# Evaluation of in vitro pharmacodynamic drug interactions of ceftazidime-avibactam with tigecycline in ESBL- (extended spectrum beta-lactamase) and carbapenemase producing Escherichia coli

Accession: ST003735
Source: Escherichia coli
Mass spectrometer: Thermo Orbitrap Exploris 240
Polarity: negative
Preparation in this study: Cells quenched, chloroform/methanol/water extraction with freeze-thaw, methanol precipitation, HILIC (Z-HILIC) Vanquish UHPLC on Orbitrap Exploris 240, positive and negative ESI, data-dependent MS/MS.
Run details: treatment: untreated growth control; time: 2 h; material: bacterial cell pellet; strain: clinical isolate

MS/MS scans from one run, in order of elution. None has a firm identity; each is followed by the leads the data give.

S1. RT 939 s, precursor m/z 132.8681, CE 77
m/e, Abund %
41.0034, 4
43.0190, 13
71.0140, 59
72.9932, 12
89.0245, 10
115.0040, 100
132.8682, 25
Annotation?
Unassigned. The spectrum may be mixed.

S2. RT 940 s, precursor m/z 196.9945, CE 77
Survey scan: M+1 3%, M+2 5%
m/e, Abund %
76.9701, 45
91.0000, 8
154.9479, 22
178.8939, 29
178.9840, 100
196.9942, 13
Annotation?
Likely inorganic or metal-containing ion.

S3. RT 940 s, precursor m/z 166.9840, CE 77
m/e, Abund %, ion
76.9703, 42, CHO2S- (loss of C3H6OS)
127.9736, 18, 
148.9737, 100, C4H5O2S2- (loss of H2O)
166.9842, 98, precursor
What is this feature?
Best ion formula, uncertain: C4H7O3S2-. A better scan would help confirm this.
Possible structures for C4H8O3S2 [M-H]- (probability): 2,3-bis(sulfanyl)oxolane-2,4-diol, OC1COC(O)(S)C1S 0.06; CSS(=O)(=O)C=CCO (in silico) 0.04; something else 0.90

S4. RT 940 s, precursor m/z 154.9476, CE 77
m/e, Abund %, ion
59.0143, 14, C2H3O2- (loss of O2S2)
63.0595, 12, 
76.9702, 17, CHO2S- (loss of CH2O2S)
139.8794, 14, 
154.9476, 100, precursor
Annotation?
Best ion formula, uncertain: C2H3O4S2-. A better scan would help confirm this. The spectrum may be mixed.

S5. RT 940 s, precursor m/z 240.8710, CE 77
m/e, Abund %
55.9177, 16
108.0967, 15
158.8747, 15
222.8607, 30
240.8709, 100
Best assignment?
Likely inorganic or metal-containing ion.

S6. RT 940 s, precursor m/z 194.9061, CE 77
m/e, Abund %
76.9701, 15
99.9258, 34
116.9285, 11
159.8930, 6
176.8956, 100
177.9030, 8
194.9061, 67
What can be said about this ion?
Likely inorganic or metal-containing ion.

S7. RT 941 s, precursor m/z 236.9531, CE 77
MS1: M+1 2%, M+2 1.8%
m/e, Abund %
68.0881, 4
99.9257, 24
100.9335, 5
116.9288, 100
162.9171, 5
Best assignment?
Likely inorganic or metal-containing ion. A better scan would help confirm this.

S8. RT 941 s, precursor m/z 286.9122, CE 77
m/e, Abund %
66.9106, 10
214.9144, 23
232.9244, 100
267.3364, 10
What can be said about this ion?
Likely inorganic or metal-containing ion.

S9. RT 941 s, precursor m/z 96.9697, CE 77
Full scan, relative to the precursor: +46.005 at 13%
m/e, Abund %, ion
70.0990, 7, 
78.9593, 100, CClO2- (loss of H2O)
96.9698, 22, precursor
Best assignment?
Best ion formula, uncertain: CH2ClO3-. A better scan would help confirm this.
Possible structures for CH3ClO3 [M-H]- (probability): chloromethanetriol, OC(O)(O)Cl 0.22; something else 0.78

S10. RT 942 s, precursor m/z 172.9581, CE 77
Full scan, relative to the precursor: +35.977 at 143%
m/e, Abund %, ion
76.9702, 21, CHO2S- (loss of CH4O3S)
154.9478, 100, C2H3O4S2- (loss of H2O)
172.9584, 8, precursor
Best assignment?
Best ion formula, uncertain: C2H5O5S2-. A better scan would help confirm this.

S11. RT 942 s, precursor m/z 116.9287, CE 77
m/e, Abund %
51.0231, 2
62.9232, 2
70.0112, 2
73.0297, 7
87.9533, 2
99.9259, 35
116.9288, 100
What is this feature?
Likely inorganic or metal-containing ion.

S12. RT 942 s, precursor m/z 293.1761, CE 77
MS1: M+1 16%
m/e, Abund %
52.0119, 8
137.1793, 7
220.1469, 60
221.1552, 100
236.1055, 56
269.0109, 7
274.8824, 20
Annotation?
Tentative formulas, best first: C17H25O4- 0.83.

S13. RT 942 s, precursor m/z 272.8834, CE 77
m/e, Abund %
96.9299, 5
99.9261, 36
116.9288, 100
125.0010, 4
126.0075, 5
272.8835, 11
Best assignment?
Likely inorganic or metal-containing ion.

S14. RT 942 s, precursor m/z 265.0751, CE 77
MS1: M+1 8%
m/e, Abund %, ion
59.0140, 100, C2H3O2-
77.8974, 23, 
192.2169, 22, 
Best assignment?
Best ion formula, uncertain: C10H17O6S-. A better scan would help confirm this.

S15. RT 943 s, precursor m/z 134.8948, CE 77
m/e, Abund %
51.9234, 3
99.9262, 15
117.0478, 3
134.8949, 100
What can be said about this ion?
Likely inorganic or metal-containing ion. A better scan would help confirm this.

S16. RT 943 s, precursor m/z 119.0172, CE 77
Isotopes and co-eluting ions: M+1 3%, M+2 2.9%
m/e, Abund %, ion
59.9674, 10, 
60.9753, 13, CHOS- (loss of C3H6O)
76.9702, 70, CHO2S- (loss of C3H6)
101.0068, 13, C4H5OS- (loss of H2O)
119.0170, 100, precursor
Which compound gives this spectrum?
Best ion formula, uncertain: C4H7O2S-.

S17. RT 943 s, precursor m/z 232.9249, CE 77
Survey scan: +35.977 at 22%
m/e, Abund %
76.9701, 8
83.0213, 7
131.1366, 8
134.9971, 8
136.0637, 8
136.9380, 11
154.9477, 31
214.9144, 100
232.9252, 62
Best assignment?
Likely inorganic or metal-containing ion.

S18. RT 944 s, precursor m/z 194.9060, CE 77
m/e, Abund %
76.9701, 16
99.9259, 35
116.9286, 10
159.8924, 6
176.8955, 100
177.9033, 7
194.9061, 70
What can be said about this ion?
Likely inorganic or metal-containing ion.

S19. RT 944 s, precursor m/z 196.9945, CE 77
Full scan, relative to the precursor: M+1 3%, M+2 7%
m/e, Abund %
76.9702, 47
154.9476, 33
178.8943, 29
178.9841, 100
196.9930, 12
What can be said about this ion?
Likely inorganic or metal-containing ion.

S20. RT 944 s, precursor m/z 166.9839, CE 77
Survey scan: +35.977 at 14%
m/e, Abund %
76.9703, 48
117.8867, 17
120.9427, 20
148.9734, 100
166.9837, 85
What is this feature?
Likely inorganic or metal-containing ion.

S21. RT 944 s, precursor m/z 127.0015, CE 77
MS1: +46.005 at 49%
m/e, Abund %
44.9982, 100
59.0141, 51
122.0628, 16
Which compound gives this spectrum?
Likely salt cluster ion: C3H4O4Na-. A better scan would help confirm this.

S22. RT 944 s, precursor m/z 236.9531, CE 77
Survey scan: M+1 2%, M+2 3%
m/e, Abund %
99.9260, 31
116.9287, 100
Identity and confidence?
Likely inorganic or metal-containing ion. A better scan would help confirm this.
